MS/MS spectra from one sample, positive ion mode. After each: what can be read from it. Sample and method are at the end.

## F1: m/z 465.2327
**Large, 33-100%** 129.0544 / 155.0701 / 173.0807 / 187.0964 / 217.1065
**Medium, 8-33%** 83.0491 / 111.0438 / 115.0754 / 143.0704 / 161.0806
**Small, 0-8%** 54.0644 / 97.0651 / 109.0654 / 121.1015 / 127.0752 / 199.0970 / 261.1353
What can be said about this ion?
Ion C21H37O11+, likely [M+H]+ of C21H36O11; structure open. Likely class: Carboxylic acids and derivatives. Estimated probability 0.89. Eluted at 11.5 min.
Peak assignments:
217.1065: C10H17O5+
199.0970: C10H15O4+
187.0964: C9H15O4+
173.0807: C8H13O4+
161.0806: C7H13O4+
155.0701: C8H11O3+
143.0704: C7H11O3+
129.0544: C6H9O3+
127.0752: C7H11O2+
121.1015: C9H13+
115.0754: C6H11O2+
111.0438: C6H7O2+
109.0654: C7H9O+
97.0651: C6H9O+
83.0491: C5H7O+

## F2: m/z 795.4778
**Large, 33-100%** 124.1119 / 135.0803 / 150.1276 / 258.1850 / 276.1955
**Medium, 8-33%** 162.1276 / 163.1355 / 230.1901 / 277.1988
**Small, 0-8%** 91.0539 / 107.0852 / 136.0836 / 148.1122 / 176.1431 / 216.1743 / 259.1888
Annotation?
By mass alone: 162.1276 C11H16N+, 150.1276 C10H16N+, 135.0803 C9H11O+, 124.1119 C8H14N+, 107.0852 C8H11+. No formula scored well. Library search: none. Eluted at 11.7 min.

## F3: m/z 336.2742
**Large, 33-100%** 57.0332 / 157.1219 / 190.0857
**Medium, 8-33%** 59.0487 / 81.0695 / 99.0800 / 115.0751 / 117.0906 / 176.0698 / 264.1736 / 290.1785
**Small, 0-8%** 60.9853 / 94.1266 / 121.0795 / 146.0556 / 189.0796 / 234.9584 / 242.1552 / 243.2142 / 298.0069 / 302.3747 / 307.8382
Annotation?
The ion is C17H38NO5+. Likely class: Organooxygen compounds. A better scan would help confirm this. Estimated probability 0.93. Eluted at 11.7 min.
Peak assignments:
157.1219: C9H17O2+ (loss of C8H21NO3)
117.0906: C6H13O2+
115.0751: C6H11O2+
99.0800: C6H11O+
81.0695: C6H9+
59.0487: C3H7O+
57.0332: C3H5O+

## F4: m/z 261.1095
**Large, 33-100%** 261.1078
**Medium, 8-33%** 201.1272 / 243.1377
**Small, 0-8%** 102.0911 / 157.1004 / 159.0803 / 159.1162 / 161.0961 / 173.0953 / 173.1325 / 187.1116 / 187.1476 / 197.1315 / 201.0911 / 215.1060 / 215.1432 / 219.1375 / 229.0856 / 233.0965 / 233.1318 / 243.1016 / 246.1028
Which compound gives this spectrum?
Best ion formula, uncertain: C13H18NaO4+. A better scan would help confirm this. Eluted at 11.8 min.

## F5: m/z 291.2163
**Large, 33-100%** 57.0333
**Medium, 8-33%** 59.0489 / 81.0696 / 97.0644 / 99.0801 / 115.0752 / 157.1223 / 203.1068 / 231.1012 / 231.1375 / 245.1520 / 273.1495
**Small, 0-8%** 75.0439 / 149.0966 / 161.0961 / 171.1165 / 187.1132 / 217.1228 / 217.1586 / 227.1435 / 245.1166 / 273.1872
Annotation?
Tentatively C=CCOCC(C)OCC(C)OCC(C)OCC(C)O or a related isomer (C15H30O5, [M+H]+). Estimated probability 0.51. Eluted at 11.8 min.
Ranked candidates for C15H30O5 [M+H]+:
C=CCOCC(C)OCC(C)OCC(C)OCC(C)O 37%
2-[2-[2-(2-prop-2-enoxypropoxy)propoxy]propoxy]propan-1-ol, C=CCOC(C)COC(C)COC(C)COC(C)CO 12%
other 51%
Peak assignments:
157.1223: C9H17O2+ (loss of C6H14O3)
149.0966: C10H13O+ (loss of C5H18O4)
115.0752: C6H11O2+ (loss of C9H20O3)
99.0801: C6H11O+ (loss of C9H20O4)
97.0644: C6H9O+ (loss of C9H22O4)
81.0696: C6H9+
75.0439: C3H7O2+
59.0489: C3H7O+
57.0333: C3H5O+

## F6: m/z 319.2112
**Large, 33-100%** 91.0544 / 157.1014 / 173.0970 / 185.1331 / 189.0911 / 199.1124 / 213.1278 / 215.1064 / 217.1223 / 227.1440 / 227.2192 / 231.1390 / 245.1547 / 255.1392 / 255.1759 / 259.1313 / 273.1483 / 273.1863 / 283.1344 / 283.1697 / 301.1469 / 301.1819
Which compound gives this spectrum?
The ion is C16H31O6+. Another ion of the same compound would help confirm this. Eluted at 11.9 min.

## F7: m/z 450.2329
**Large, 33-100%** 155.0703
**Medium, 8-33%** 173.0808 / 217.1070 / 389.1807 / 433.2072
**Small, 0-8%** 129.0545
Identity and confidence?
[M+NH4]+ of C20H32O10; best candidate, uncertain: 1,4,7,14,17,20-hexaoxacyclohexacosane-8,13,21,26-tetrone, O=C1CCCCC(=O)OCCOCCOC(=O)CCCCC(=O)OCCOCCO1. Likely class: Carboxylic acids and derivatives. Estimated probability 0.58. Eluted at 11.9 min.
Ranked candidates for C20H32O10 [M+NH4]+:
1,4,7,14,17,20-hexaoxacyclohexacosane-8,13,21,26-tetrone, O=C1CCCCC(=O)OCCOCCOC(=O)CCCCC(=O)OCCOCCO1 58%
other 42%
Peak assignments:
433.2072: C20H33O10+ (loss of NH3)
389.1807: C18H29O9+ (loss of C2H7NO)
217.1070: C10H17O5+
173.0808: C8H13O4+
155.0703: C8H11O3+
129.0545: C6H9O3+

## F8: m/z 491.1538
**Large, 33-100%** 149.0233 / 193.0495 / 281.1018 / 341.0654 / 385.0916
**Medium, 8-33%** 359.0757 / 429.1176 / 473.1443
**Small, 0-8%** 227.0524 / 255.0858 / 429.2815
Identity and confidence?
Tentatively O=C(OCCO)c1ccc(C(=O)OCCOC(=O)c2ccc(C(=O)OCCOCCO)cc2)cc1 or a related isomer (C24H26O11, [M+H]+). Likely class: Carboxylic acids and derivatives. Estimated probability 0.52. Eluted at 11.9 min.
Ranked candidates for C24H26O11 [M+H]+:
O=C(OCCO)c1ccc(C(=O)OCCOC(=O)c2ccc(C(=O)OCCOCCO)cc2)cc1 24%
other 76%
Peak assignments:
473.1443: C24H25O10+ (loss of H2O)
429.1176: C22H21O9+ (loss of C2H6O2)
385.0916: C20H17O8+ (loss of C4H10O3)
359.0757: C18H15O8+ (loss of C6H12O3)
341.0654: C18H13O7+ (loss of C6H14O4)
281.1018: C14H17O6+
255.0858: C12H15O6+
193.0495: C10H9O4+
149.0233: C8H5O3+

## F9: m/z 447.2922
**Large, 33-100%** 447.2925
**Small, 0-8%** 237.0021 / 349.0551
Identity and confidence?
The ion is C21H44NaO8+. Another ion of the same compound would help confirm this. Eluted at 11.9 min.

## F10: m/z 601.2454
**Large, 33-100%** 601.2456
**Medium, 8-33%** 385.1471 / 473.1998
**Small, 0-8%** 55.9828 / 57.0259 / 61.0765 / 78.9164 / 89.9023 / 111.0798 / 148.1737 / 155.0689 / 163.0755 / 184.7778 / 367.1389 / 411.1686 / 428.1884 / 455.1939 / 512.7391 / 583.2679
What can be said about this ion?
Ion C26H42NaO14+, likely [M+Na]+ of C26H42O14; structure open. Likely class: Carboxylic acids and derivatives. A better scan would help confirm this. Estimated probability 0.92. Eluted at 12.0 min.
Ranked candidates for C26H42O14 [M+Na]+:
O=C(O)CCCCC(=O)OCCOCCOC(=O)CCCCC(=O)OCCOCCOC(=O)CCCCC(=O)O (in silico) 14%
other 86%
Peak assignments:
601.2456: precursor
385.1471: C16H26NaO9+
367.1389: C18H23O8+
163.0755: C10H11O2+
111.0798: C7H11O+

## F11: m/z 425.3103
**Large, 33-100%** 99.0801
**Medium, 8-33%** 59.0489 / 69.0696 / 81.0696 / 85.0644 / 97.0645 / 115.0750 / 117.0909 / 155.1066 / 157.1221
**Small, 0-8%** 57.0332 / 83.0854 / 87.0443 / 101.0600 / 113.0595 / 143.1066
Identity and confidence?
Tentatively PPG (7), CC(O)COC(C)COC(C)COC(C)COC(C)COC(C)COC(C)CO or a related isomer (C21H44O8, [M+H]+). Likely class: Organooxygen compounds. Estimated probability 0.57. Eluted at 12.0 min.
Ranked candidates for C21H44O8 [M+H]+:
PPG (7), CC(O)COC(C)COC(C)COC(C)COC(C)COC(C)COC(C)CO 10%
other 90%
Peak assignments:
157.1221: C9H17O2+
155.1066: C9H15O2+
143.1066: C8H15O2+
117.0909: C6H13O2+
115.0750: C6H11O2+
113.0595: C6H9O2+
101.0600: C5H9O2+
99.0801: C6H11O+
97.0645: C6H9O+
87.0443: C4H7O2+
85.0644: C5H9O+
83.0854: C6H11+
81.0696: C6H9+
69.0696: C5H9+
59.0489: C3H7O+
57.0332: C3H5O+

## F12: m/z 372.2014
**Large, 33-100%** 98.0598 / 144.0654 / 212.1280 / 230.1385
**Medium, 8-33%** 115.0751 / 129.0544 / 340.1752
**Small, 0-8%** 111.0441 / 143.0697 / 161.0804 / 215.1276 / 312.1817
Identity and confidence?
Ion C18H30NO7+, likely [M+H]+ of C18H29NO7; structure open. Likely class: Carboxylic acids and derivatives. Estimated probability 0.75. Eluted at 12.1 min.
Peak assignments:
340.1752: C17H26NO6+ (loss of CH4O)
230.1385: C11H20NO4+ (loss of C7H10O3)
215.1276: C11H19O4+ (loss of C7H11NO3)
212.1280: C11H18NO3+ (loss of C7H12O4)
161.0804: C7H13O4+
144.0654: C6H10NO3+
143.0697: C7H11O3+
129.0544: C6H9O3+
115.0751: C6H11O2+
111.0441: C6H7O2+
98.0598: C5H8NO+

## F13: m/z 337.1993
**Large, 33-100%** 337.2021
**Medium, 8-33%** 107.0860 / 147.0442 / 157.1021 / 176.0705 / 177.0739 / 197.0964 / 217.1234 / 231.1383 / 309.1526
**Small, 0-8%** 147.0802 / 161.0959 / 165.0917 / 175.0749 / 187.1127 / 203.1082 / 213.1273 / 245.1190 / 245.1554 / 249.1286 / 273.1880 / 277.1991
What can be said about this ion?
No formula scored well. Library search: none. Eluted at 12.1 min.

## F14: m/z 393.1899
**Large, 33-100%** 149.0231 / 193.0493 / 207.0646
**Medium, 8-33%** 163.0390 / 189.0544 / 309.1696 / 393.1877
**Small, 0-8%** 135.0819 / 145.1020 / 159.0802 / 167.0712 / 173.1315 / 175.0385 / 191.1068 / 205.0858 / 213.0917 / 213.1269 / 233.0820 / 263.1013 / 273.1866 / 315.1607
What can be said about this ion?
Best ion formula, uncertain: C21H29O7+. Estimated probability 0.65. Eluted at 12.1 min.
Peak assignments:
393.1877: precursor
309.1696: C17H25O5+ (loss of C4H4O2)
213.1269: C15H17O+ (loss of C6H12O6)
213.0917: C14H13O2+ (loss of C7H16O5)
207.0646: C11H11O4+ (loss of C10H18O3)
205.0858: C12H13O3+ (loss of C9H16O4)
193.0493: C10H9O4+
191.1068: C12H15O2+
189.0544: C11H9O3+
175.0385: C10H7O3+
173.1315: C13H17+
163.0390: C9H7O3+
159.0802: C11H11O+
149.0231: C8H5O3+

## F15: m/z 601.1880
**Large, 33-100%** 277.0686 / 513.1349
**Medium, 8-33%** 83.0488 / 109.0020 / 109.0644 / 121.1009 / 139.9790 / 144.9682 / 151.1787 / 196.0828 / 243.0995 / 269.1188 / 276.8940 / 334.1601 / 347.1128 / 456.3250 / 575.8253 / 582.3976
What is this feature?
Ion C28H34NaO13+, likely [M+Na]+ of C28H34O13; structure open. A better scan would help confirm this. Estimated probability 0.90. Eluted at 12.1 min.
Ranked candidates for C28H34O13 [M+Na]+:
O=C(OCCOCCO)c1ccccc1C(=O)OCCOCCOC(=O)c1ccccc1C(=O)OCCOCCO 20%
O=C(OCCOCCO)c1ccc(C(=O)OCCOCCOC(=O)c2ccc(C(=O)OCCOCCO)cc2)cc1 (in silico) 12%
O=C(OCCOCCO)c1cccc(C(=O)OCCOCCOC(=O)c2cccc(C(=O)OCCOCCO)c2)c1 (in silico) 3%
other 65%
Peak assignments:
513.1349: C24H26NaO11+ (loss of C4H8O2)
347.1128: C18H19O7+
277.0686: C12H14NaO6+
243.0995: C13H16NaO3+
121.1009: C9H13+
109.0644: C7H9O+
83.0488: C5H7O+

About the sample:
Source given for the study: environmental samples
Mass spectrometer: Q Exactive
Preparation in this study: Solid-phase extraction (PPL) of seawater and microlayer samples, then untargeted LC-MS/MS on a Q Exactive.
Extract: solid-phase extraction (PPL)
Material: total organic matter
Setting: seaspray mesocosm
Data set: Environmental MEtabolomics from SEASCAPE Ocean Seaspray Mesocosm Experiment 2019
